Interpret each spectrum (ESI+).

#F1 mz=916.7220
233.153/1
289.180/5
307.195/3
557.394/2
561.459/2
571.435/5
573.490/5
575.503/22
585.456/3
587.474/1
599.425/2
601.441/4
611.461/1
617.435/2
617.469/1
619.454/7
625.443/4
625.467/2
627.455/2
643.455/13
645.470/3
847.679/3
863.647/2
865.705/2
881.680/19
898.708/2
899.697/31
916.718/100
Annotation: Ion formula probably C55H98NO9+. Elutes at 7.9 min.
Peak formulas, by exact mass: m/z 916.718 C55H98NO9+ precursor | m/z 899.697 C55H95O9+ loss of NH3 | m/z 898.708 C55H96NO8+ loss of H2O | m/z 881.680 C55H93O8+ loss of H2O + NH3 | m/z 645.470 C39H65O7+ | m/z 643.455 C39H63O7+ | m/z 625.467 C36H65O8+ | m/z 619.454 C37H63O7+ | m/z 585.456 C37H61O5+ | m/z 575.503 C37H67O4+ | m/z 573.490 C37H65O4+ | m/z 571.435 C36H59O5+ | m/z 289.180 C18H25O3+ | m/z 233.153 C15H21O2+

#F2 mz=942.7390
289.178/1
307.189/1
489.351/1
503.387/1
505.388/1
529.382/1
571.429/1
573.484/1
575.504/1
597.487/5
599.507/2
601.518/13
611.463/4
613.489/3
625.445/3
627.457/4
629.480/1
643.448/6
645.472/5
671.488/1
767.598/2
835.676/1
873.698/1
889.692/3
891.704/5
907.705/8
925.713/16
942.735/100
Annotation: Ion formula probably C57H100NO9+. This scan alone may not settle the call. Elutes at 7.9 min.
Peak formulas, by exact mass: m/z 942.735 C57H100NO9+ precursor | m/z 925.713 C57H97O9+ loss of NH3 | m/z 907.705 C57H95O8+ loss of H2O + NH3 | m/z 889.692 C57H93O7+ loss of 2 H2O + NH3 | m/z 835.676 C54H91O6+ | m/z 767.598 C45H83O9+ | m/z 671.488 C41H67O7+ | m/z 645.472 C39H65O7+ | m/z 643.448 C38H61NO7+• | m/z 629.480 C39H65O6+ | m/z 627.457 C39H63O6+ | m/z 625.445 C39H61O6+ | m/z 611.463 C39H63O5+ | m/z 601.518 C39H69O4+ | m/z 599.507 C39H67O4+ | m/z 597.487 C39H65O4+ | m/z 575.504 C37H67O4+ | m/z 573.484 C37H65O4+ | m/z 505.388 C31H53O5+ | m/z 503.387 C35H51O2+ | m/z 489.351 C37H45+ | m/z 307.189 C18H27O4+ | m/z 289.178 C18H25O3+

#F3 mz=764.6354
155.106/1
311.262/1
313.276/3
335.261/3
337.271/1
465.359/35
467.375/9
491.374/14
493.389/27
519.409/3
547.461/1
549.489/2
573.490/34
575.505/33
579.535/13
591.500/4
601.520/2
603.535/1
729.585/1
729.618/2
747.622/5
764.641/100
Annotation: No confident formula. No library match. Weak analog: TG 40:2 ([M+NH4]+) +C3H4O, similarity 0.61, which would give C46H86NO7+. Elutes at 7.9 min.

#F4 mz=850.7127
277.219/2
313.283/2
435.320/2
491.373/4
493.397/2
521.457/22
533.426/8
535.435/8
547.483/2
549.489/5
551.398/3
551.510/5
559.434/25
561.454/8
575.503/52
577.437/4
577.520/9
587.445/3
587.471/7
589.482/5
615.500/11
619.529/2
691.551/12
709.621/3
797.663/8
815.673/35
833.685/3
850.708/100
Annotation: Ion formula probably C51H96NO8+. Elutes at 7.9 min.
Peak formulas, by exact mass: m/z 850.708 C51H96NO8+ precursor | m/z 833.685 C51H93O8+ loss of NH3 | m/z 815.673 C51H91O7+ loss of H2O + NH3 | m/z 797.663 C51H89O6+ loss of 2 H2O + NH3 | m/z 691.551 C42H75O7+ | m/z 619.529 C39H71O5+ | m/z 589.482 C37H65O5+ | m/z 577.520 C37H69O4+ | m/z 575.503 C37H67O4+ | m/z 561.454 C35H61O5+ | m/z 551.398 C32H55O7+ | m/z 549.489 C35H65O4+ | m/z 535.435 C33H59O5+ | m/z 521.457 C33H61O4+ | m/z 491.373 C30H51O5+

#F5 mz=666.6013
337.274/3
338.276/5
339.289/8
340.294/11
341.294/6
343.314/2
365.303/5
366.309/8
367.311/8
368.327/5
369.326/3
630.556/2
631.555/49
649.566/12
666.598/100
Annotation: Ion formula C41H80NO5+; adduct and structure open. Elutes at 8.0 min.

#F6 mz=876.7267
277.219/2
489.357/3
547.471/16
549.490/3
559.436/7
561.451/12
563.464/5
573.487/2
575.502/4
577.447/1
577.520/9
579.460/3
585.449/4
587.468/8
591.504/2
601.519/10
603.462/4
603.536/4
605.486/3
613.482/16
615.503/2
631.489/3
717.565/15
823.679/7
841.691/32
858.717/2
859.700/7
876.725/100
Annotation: Ion formula probably C53H98NO8+. Elutes at 8.0 min.
Peak formulas, by exact mass: m/z 876.725 C53H98NO8+ precursor | m/z 859.700 C53H95O8+ loss of NH3 | m/z 858.717 C53H96NO7+ loss of H2O | m/z 841.691 C53H93O7+ loss of H2O + NH3 | m/z 823.679 C53H91O6+ loss of 2 H2O + NH3 | m/z 717.565 C44H77O7+ | m/z 631.489 C39H67O6+ | m/z 615.503 C39H67O5+ | m/z 603.536 C39H71O4+ | m/z 603.462 C37H63O6+ | m/z 601.519 C39H69O4+ | m/z 587.468 C37H63O5+ | m/z 579.460 C35H63O6+ | m/z 577.520 C37H69O4+ | m/z 577.447 C35H61O6+ | m/z 575.502 C37H67O4+ | m/z 573.487 C37H65O4+ | m/z 563.464 C35H63O5+ | m/z 561.451 C35H61O5+ | m/z 559.436 C35H59O5+ | m/z 549.490 C35H65O4+ | m/z 547.471 C35H63O4+ | m/z 489.357 C30H49O5+

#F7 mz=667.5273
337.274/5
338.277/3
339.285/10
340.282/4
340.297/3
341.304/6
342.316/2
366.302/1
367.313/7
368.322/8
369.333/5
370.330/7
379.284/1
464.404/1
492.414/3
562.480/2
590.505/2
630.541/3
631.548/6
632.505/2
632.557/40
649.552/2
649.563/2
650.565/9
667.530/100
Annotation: Ion formula C41H72NaO5+; adduct and structure open. This ion alone may not settle the call. Elutes at 8.0 min.

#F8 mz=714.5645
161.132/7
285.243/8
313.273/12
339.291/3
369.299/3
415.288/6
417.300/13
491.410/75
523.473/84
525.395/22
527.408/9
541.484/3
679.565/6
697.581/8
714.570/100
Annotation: Ion formula probably C44H76NO6+. Elutes at 8.0 min.
Peak formulas, by exact mass: m/z 714.570 C44H76NO6+ precursor | m/z 527.408 C34H55O4+ | m/z 525.395 C34H53O4+ | m/z 523.473 C33H63O4+ | m/z 491.410 C31H55O4+ | m/z 417.300 C26H41O4+ | m/z 415.288 C26H39O4+ | m/z 313.273 C19H37O3+ | m/z 285.243 C17H33O3+ | m/z 161.132 C12H17+

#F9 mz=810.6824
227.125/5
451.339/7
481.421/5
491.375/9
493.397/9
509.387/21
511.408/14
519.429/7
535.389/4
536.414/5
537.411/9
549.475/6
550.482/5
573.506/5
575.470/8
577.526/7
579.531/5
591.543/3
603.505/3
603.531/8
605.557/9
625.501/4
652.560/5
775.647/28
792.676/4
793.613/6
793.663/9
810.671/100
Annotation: Ion formula probably C48H92NO8+. This scan alone may not settle the call. Elutes at 8.0 min.
Peak formulas, by exact mass: m/z 792.676 C48H90NO7+ loss of H2O | m/z 775.647 C48H87O7+ loss of H2O + NH3 | m/z 625.501 C37H69O7+ | m/z 603.531 C39H71O4+ | m/z 579.531 C37H71O4+ | m/z 573.506 C34H69O6+ | m/z 550.482 C34H64NO4+ | m/z 549.475 C31H65O7+ | m/z 536.414 C28H58NO8+ | m/z 509.387 C30H53O6+ | m/z 451.339 C27H47O5+

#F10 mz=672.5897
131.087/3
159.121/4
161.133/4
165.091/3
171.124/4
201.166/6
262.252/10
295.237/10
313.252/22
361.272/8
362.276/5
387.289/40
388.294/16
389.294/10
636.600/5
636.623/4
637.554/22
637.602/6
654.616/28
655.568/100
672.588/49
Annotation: C43H78NO4+; most likely C43H74O4 as [M+NH4]+. No structure assigned. Elutes at 8.0 min.
Peak formulas, by exact mass: m/z 672.588 C43H78NO4+ precursor | m/z 655.568 C43H75O4+ loss of NH3 | m/z 637.554 C43H73O3+ loss of H2O + NH3 | m/z 387.289 C25H39O3+ | m/z 361.272 C23H37O3+ | m/z 313.252 C22H33O+ | m/z 262.252 C18H32N+

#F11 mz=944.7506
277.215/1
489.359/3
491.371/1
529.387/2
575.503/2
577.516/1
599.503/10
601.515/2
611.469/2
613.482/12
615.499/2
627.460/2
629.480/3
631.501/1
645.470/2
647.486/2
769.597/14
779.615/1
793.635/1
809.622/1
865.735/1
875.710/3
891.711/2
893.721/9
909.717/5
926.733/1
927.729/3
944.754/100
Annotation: Ion formula probably C55H103NNaO9+. This ion alone may not settle the call. Elutes at 8.1 min.
Peak formulas, by exact mass: m/z 944.754 C55H103NNaO9+ precursor | m/z 927.729 C55H100NaO9+ loss of NH3 | m/z 769.597 C46H82NaO7+ | m/z 645.470 C37H66NaO7+ | m/z 627.460 C37H64NaO6+ | m/z 613.482 C37H66NaO5+ | m/z 611.469 C37H64NaO5+ | m/z 529.387 C31H54NaO5+ | m/z 489.359 C30H49O5+

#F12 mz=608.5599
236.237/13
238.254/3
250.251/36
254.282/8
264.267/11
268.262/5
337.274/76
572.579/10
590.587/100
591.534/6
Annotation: Ion formula C38H74NO4+; adduct and structure open. Elutes at 8.1 min.
Peak formulas, by exact mass: m/z 591.534 C38H71O4+ loss of NH3 | m/z 337.274 C21H37O3+ | m/z 268.262 C17H34NO+ | m/z 264.267 C18H34N+ | m/z 254.282 C17H36N+ | m/z 250.251 C17H32N+ | m/z 236.237 C16H30N+

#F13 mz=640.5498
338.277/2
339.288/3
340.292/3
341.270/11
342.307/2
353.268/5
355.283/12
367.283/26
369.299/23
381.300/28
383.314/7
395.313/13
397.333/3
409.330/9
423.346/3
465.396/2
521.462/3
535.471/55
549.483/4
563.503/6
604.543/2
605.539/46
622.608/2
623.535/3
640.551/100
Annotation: Ion formula probably C38H74NO6+. Elutes at 8.1 min.
Peak formulas, by exact mass: m/z 640.551 C38H74NO6+ precursor | m/z 605.539 C38H71NO4+• | m/z 563.503 C36H67O4+ loss of C2H7NO2 | m/z 535.471 C34H63O4+ | m/z 423.346 C26H47O4+ | m/z 409.330 C25H45O4+ | m/z 397.333 C24H45O4+ | m/z 395.313 C24H43O4+ | m/z 383.314 C23H43O4+ | m/z 381.300 C23H41O4+ | m/z 369.299 C22H41O4+ | m/z 367.283 C22H39O4+ | m/z 355.283 C21H39O4+ | m/z 353.268 C21H37O4+ | m/z 341.270 C20H37O4+ | m/z 339.288 C21H39O3+

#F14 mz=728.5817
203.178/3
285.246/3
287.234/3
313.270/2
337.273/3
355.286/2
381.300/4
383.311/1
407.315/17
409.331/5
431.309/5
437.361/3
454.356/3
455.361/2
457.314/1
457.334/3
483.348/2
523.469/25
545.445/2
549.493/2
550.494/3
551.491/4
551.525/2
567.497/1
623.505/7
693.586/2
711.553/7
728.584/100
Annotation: C45H78NO6+; most likely C45H74O6 as [M+NH4]+. No structure assigned. This scan alone may not settle the call. Elutes at 8.1 min.
Peak formulas, by exact mass: m/z 728.584 C45H78NO6+ precursor | m/z 711.553 C45H75O6+ loss of NH3 | m/z 623.505 C41H67O4+ | m/z 523.469 C33H63O4+ | m/z 483.348 C31H47O4+ | m/z 457.334 C29H45O4+ | m/z 454.356 C26H48NO5+ | m/z 437.361 C27H49O4+ | m/z 409.331 C25H45O4+ | m/z 407.315 C25H43O4+ | m/z 381.300 C23H41O4+ | m/z 355.286 C21H39O4+ | m/z 337.273 C21H37O3+ | m/z 285.246 C20H31N+•

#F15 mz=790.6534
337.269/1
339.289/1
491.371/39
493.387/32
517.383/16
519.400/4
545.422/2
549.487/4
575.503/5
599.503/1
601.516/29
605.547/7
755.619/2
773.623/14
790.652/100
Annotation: Ion formula probably C48H88NO7+. Elutes at 8.1 min.
Peak formulas, by exact mass: m/z 790.652 C48H88NO7+ precursor | m/z 755.619 C48H83O6+ loss of H2O + NH3 | m/z 605.547 C39H73O4+ | m/z 601.516 C39H69O4+ | m/z 575.503 C37H67O4+ | m/z 549.487 C35H65O4+ | m/z 545.422 C34H57O5+ | m/z 493.387 C30H53O5+ | m/z 491.371 C30H51O5+

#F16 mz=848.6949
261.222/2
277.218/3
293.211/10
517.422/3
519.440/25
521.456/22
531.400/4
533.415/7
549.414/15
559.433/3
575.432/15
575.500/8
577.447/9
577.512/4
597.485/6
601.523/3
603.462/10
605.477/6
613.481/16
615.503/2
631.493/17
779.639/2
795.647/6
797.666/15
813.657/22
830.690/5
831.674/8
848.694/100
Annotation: Ion formula probably C51H94NO8+. Elutes at 8.1 min.
Peak formulas, by exact mass: m/z 848.694 C51H94NO8+ precursor | m/z 831.674 C51H91O8+ loss of NH3 | m/z 830.690 C51H92NO7+ loss of H2O | m/z 813.657 C51H89O7+ loss of H2O + NH3 | m/z 795.647 C51H87O6+ loss of 2 H2O + NH3 | m/z 779.639 C47H87O8+ loss of C4H7N | m/z 631.493 C39H67O6+ | m/z 605.477 C37H65O6+ | m/z 603.462 C37H63O6+ | m/z 601.523 C39H69O4+ | m/z 577.447 C35H61O6+ | m/z 575.500 C37H67O4+ | m/z 575.432 C35H59O6+ | m/z 559.433 C35H59O5+ | m/z 549.414 C33H57O6+ | m/z 521.456 C33H61O4+ | m/z 519.440 C33H59O4+ | m/z 517.422 C33H57O4+ | m/z 293.211 C18H29O3+ | m/z 277.218 C18H29O2+ | m/z 261.222 C18H29O+

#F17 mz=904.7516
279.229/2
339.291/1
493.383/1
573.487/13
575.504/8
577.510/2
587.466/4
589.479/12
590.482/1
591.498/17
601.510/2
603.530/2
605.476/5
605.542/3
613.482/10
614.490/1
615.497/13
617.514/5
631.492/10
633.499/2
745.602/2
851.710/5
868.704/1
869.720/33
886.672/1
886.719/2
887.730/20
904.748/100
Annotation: Losses from the precursor: NH3 to 887.730, H2O + NH3 to 869.720. No confident formula. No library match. Elutes at 8.1 min.

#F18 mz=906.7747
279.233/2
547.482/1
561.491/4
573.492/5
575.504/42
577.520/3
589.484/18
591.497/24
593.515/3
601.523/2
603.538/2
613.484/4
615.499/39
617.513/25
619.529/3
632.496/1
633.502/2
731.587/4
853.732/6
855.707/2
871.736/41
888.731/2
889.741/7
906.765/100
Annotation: Losses from the precursor: H2O + NH3 to 871.736. No confident formula. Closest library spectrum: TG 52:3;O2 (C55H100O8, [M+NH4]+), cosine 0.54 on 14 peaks; too weak to name it. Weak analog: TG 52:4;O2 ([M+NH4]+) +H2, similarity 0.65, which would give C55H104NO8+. Elutes at 8.1 min.

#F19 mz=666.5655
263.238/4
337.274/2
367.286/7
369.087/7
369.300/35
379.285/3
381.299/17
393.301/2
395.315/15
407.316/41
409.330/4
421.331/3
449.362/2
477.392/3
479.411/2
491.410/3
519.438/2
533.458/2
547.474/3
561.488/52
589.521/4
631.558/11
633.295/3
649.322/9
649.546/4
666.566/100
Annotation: Ion formula probably C40H76NO6+. Elutes at 8.1 min.
Peak formulas, by exact mass: m/z 666.566 C40H76NO6+ precursor | m/z 631.558 C40H73NO4+• | m/z 589.521 C38H69O4+ loss of C2H7NO2 | m/z 561.488 C36H65O4+ | m/z 547.474 C35H63O4+ | m/z 519.438 C33H59O4+ | m/z 491.410 C31H55O4+ | m/z 479.411 C30H55O4+ | m/z 477.392 C30H53O4+ | m/z 449.362 C28H49O4+ | m/z 421.331 C26H45O4+ | m/z 409.330 C25H45O4+ | m/z 407.316 C25H43O4+ | m/z 395.315 C24H43O4+ | m/z 393.301 C24H41O4+ | m/z 381.299 C23H41O4+ | m/z 379.285 C23H39O4+ | m/z 369.300 C22H41O4+ | m/z 367.286 C22H39O4+ | m/z 337.274 C21H37O3+ | m/z 263.238 C18H31O+

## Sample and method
Organism: Homo sapiens
This injection: treatment: vehicle control (untreated); method: positive ion mode; material: white adipose tissue
Title: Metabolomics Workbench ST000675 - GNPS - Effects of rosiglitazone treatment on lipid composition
Tags: Metabolomics Workbench, ST000675, MS analysis
